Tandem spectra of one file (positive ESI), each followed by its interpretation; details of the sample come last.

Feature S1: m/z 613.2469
strong (>30%): 613.2493 [precursor]
medium (5-30%): 79.0545 [C6H7+] 81.0337 [C5H5O+] 83.0493 [C5H7O+] 125.0209 [C4H6NaO3+] 141.0522 [C5H10NaO3+] 168.0752 181.0495 [C9H9O4+] 339.1031 357.1146
Result: Tentative composition C27H42NaO14+. Retention time: 3.2 min.

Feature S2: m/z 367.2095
strong (>30%): 251.1255 [C12H20NaO4+] 367.2099 [precursor]
medium (5-30%): 291.1567 [C15H24NaO4+ (C3H8O2 lost)] 293.1364 [C14H22NaO5+ (C4H10O lost)] 309.1673 [C15H26NaO5+ (C3H6O lost)] 349.1992 [C18H30NaO5+ (H2O lost)]
weak (<5%): 167.0679 [C7H12NaO3+] 195.0994 [C9H16NaO3+] 233.1146 [C12H18NaO3+] 265.1412 [C13H22NaO4+]
Result: Ion C18H32NaO6+, likely [M+Na]+ of C18H32O6; structure open. Retention time: 3.2 min.

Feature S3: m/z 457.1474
strong (>30%): 232.0709 [C11H13NaO4+•] 457.1470 [precursor]
medium (5-30%): 86.0964 89.0597 [C4H9O2+] 113.0963 [C7H13O+] 217.0469 [C10H10NaO4+] 230.0554 [C11H11NaO4+•] 233.0805 [C13H13O4+] 439.1885
weak (<5%): 231.0614
Result: Ion C22H26NaO9+, likely [M+Na]+ of C22H26O9; structure open. Retention time: 3.2 min.
Chance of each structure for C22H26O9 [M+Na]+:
0.12 COc1cc(C(=O)C(CO)Oc2c(OC)cc(C=CCO)cc2OC)cc(OC)c1O (in silico)
0.05 COc1cc(C(O)C(CO)Oc2c(OC)cc(C=CCO)cc2OC)cc2c1OCO2 (in silico)
0.83 other

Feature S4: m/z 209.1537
strong (>30%): 55.0184 [C3H3O+] 93.0699 [C7H9+] 106.0414 [C7H6O+•] 121.0648 [C8H9O+ (C5H12O lost)] 123.0804 [C8H11O+ (C5H10O lost)] 133.1012 [C10H13+ (C3H8O2 lost)] 149.0598 151.1118 [C10H15O+ (C3H6O lost)] 177.0547 209.1535 [precursor]
Result: Ion C13H21O2+, likely [M+H]+ of C13H20O2; structure open. Retention time: 3.2 min.

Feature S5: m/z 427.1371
strong (>30%): 427.1372 [precursor]
medium (5-30%): 123.0436 [C7H7O2+] 230.0553 [C11H11NaO4+•] 232.0708 [C11H13NaO4+•]
weak (<5%): 59.0497 [C3H7O+] 81.0698 [C6H9+] 85.0650 [C5H9O+] 99.0445 [C5H7O2+] 109.0649 [C7H9O+] 209.1159 [C10H18NaO3+]
Result: Tentative composition C21H24NaO8+. Retention time: 3.2 min.
Chance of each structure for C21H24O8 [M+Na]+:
0.10 armaosigenin, COc1cc(C(O)C(CO)Oc2c(OC)cc(C=CC=O)cc2OC)ccc1O
0.90 other

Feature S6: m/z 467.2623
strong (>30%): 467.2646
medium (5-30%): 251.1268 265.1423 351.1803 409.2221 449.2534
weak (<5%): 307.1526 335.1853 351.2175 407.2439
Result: Formula: undetermined. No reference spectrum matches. Retention time: 3.2 min.

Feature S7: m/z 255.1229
strong (>30%): 149.0598 [C9H9O2+] 169.0860 [C9H13O3+ (C4H6O2 lost)]
medium (5-30%): 69.0338 [C4H5O+] 95.0856 [C7H11+] 105.0337 [C7H5O+] 123.0805 [C8H11O+] 141.0911 [C8H13O2+] 151.0753 [C9H11O2+] 209.1536
weak (<5%): 191.1429
Result: Ion C13H19O5+, likely [M+H]+ of C13H18O5; structure open. Retention time: 3.2 min.

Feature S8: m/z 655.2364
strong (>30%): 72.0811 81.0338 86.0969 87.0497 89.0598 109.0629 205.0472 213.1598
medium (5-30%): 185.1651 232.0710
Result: Low-mass fragments fit 89.0598 C4H9O2+, 86.0969 C5H12N+, 81.0338 C5H5O+, 72.0811 C4H10N+. Formula: undetermined. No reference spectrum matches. Retention time: 3.2 min.

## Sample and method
Organism or sample type: Homo sapiens
Acquired on: Q Exactive
Sample metadata: material: saliva swab; time: day 9; treatment: bacteriophage therapy with antibiotics; extract: methanol-water (4:1); clinical group: Staphylococcus aureus device infection; method: C18 reverse phase, positive ESI, Q Exactive
Data set: Bacteriophage
